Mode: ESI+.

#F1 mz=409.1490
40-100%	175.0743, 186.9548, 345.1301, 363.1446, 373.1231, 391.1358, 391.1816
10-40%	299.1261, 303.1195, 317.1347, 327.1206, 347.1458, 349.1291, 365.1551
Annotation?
No confident match or formula. RT = 4.1 min

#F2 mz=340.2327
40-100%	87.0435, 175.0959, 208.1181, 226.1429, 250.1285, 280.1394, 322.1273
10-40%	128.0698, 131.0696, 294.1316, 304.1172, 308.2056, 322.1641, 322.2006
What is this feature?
Best ion formula, uncertain: C15H34NO7+. A better scan would help confirm this. RT = 3.6 min

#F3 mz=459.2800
40-100%	89.0592 [C4H9O2+ (piece *CCOCCO)], 133.0854 [C6H13O3+ (piece *CCOCCOCCO)]
10-40%	177.1116 [C8H17O4+ (piece *CCOCCOCCOCCO)]
0-10%	87.0436 [C4H7O2+], 90.0625, 107.0698 [C4H11O3+ (piece *OCCOCCO)], 130.0859, 131.0699, 134.0889
What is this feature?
Likely decaethylene glycol, OCCOCCOCCOCCOCCOCCOCCOCCOCCOCCO (C20H42O11, [M+H]+). Likely class: Organooxygen compounds. Confidence 0.70. RT = 3.7 min.
Chance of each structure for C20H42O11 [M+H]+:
decaethylene glycol, OCCOCCOCCOCCOCCOCCOCCOCCOCCOCCO, p=0.70
something else, p=0.30

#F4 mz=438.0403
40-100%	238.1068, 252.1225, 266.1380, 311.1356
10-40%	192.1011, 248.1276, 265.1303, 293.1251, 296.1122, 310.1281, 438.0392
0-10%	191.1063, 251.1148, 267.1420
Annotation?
Not annotated. RT = 3.7 min

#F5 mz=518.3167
40-100%	89.0592 [C4H9O2+], 103.0384 [C4H7O3+], 133.0854 [C6H13O3+]
10-40%	87.0436 [C4H7O2+], 110.0961, 131.0705 [C6H11O3+], 147.0649 [C6H11O4+], 177.1113 [C8H17O4+], 500.2014
0-10%	107.0702 [C4H11O3+], 137.0612, 235.1171 [C10H19O6+], 486.1939, 500.1494
What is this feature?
Likely formula C22H44O12 ([M+NH4]+, ion C22H48NO12+). Likely class: Carboxylic acids and derivatives. Confidence 0.90. RT = 3.7 min.
Chance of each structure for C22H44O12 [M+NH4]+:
CCOC(=O)COCCOCCOCCOCCOCCOCCOCCOCCOCCO (in silico), p=0.20
COC(=O)CCOCCOCCOCCOCCOCCOCCOCCOCCOCCO, p=0.03
something else, p=0.77

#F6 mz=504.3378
40-100%	89.0592 [C4H9O2+], 133.0854 [C6H13O3+]
10-40%	177.1115 [C8H17O4+]
0-10%	87.0435 [C4H7O2+], 90.0624, 107.0697 [C4H11O3+], 131.0698, 134.0886, 151.0959, 175.0957, 178.1151, 221.1373, 459.2778
Best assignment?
[M+NH4]+ of C22H46O11; best candidate, uncertain: CCOCCOCCOCCOCCOCCOCCOCCOCCOCCOCCO. Confidence 0.64. RT = 3.7 min.
Chance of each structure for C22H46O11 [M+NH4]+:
CCOCCOCCOCCOCCOCCOCCOCCOCCOCCOCCO, p=0.64
OCCOCCOCCOCCOCCCCOCCOCCOCCOCCOCCO, p=0.03
something else, p=0.33

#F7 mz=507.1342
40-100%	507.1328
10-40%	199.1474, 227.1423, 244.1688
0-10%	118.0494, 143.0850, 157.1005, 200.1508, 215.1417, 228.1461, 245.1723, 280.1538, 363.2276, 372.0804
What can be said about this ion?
By mass alone: 157.1005 C12H13+, 143.0850 C11H11+, 118.0494 C4H8NO3+. RT = 4.0 min

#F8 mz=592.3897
40-100%	89.0591 [C4H9O2+], 133.0853 [C6H13O3+]
10-40%	87.0434 [C4H7O2+], 177.1113 [C8H17O4+]
0-10%	90.0625, 107.0697 [C4H11O3+], 131.0697 [C6H11O3+], 134.0885, 151.0960, 175.0959, 221.1373
Identity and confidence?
Likely formula C26H54O13 ([M+NH4]+, ion C26H58NO13+). Confidence 0.77. RT = 4.0 min.
Chance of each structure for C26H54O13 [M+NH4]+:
CCOCCOCCOCCOCCOCCOCCOCCOCCOCCOCCOCCOCCO, p=0.43
OCCOCCOCCOCCOCCOCCCCOCCOCCOCCOCCOCCOCCO, p=0.05
something else, p=0.52

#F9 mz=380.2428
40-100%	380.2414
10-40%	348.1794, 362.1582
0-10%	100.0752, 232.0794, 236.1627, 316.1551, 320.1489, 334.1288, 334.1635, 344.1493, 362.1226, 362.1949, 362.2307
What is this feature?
Mass differences fit H2O to 362.2307. By mass alone: 100.0752 C5H10NO+. RT = 4.2 min

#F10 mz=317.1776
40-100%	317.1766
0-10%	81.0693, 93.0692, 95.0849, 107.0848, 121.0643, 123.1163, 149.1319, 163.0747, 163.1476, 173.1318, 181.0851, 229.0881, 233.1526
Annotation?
Tentative formulas, best first: C16H29O4S+ 0.37. By mass alone: 173.1318 C13H17+, 163.1476 C12H19+, 149.1319 C11H17+, 123.1163 C9H15+, 107.0848 C8H11+, 95.0849 C7H11+, 93.0692 C7H9+, 81.0693 C6H9+. RT = 4.2 min

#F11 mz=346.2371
40-100%	346.2361 [C21H32NO3+ (precursor)]
0-10%	171.1160 [C13H15+], 190.1220 [C12H16NO+], 245.1766 [C16H23NO+•]
What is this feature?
Ion formula C21H32NO3+; adduct and structure open. A better scan would help confirm this. Confidence 0.95. RT = 4.1 min

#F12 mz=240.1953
40-100%	104.0700 [C4H10NO2+], 172.1326 [C9H18NO2+ (C5H8 lost)], 240.1949 [C14H26NO2+ (precursor)]
10-40%	69.0694 [C5H9+], 116.0701 [C5H10NO2+], 170.1170 [C9H16NO2+ (C5H10 lost)]
0-10%	86.0595 [C4H8NO+], 87.0435 [C4H7O2+], 98.0595 [C5H8NO+], 102.0545, 105.0732, 173.1361, 181.0853
Best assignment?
Likely formula C14H25NO2 ([M+H]+, ion C14H26NO2+). Confidence 0.85. RT = 4.2 min.
Chance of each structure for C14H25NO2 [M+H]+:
CC(C)=CCN(CC=C(C)C)CCCC(=O)O (in silico), p=0.11
something else, p=0.89

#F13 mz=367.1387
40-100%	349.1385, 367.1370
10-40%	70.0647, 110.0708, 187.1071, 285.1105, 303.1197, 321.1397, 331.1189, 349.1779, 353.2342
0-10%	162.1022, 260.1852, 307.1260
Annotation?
By mass alone: 162.1022 C9H12N3+, 110.0708 C5H8N3+, 70.0647 C4H8N+. Possible markers: 110.0708 (histidine immonium), 70.0647 (proline immonium). RT = 3.6 min

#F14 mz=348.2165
40-100%	348.2154 [C20H30NO4+ (precursor)]
0-10%	187.1340, 200.1422 [C14H18N+], 229.1425 [C12H21O4+], 258.1473 [C16H20NO2+ (C4H10O2 lost)], 272.1999 [C18H26NO+ (C2H4O3 lost)], 302.1390, 302.2063, 304.1895 [C18H26NO3+ (C2H4O lost)], 330.1348, 330.1699, 330.2057 [C20H28NO3+ (H2O lost)]
What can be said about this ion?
Likely formula C20H29NO4 ([M+H]+, ion C20H30NO4+). Confidence 0.74. RT = 4.1 min

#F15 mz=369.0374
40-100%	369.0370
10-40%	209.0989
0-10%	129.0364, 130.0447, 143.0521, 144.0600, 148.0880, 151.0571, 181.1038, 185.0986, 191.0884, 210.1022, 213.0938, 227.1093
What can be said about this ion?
Tentative formulas, best first: C16H18O4PS2+ 0.22. RT = 3.8 min

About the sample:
Source given for the study: environmental samples
Mass spectrometer: LTQ Orbitrap Elite
Preparation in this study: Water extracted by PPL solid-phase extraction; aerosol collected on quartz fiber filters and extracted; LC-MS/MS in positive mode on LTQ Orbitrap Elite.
Setting: pier ocean water
Latitude and longitude as deposited: 32.87 N, 117.26 W
Method: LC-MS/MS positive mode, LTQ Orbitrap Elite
Material: seawater or river water
Extract: PPL solid-phase extraction
Dataset: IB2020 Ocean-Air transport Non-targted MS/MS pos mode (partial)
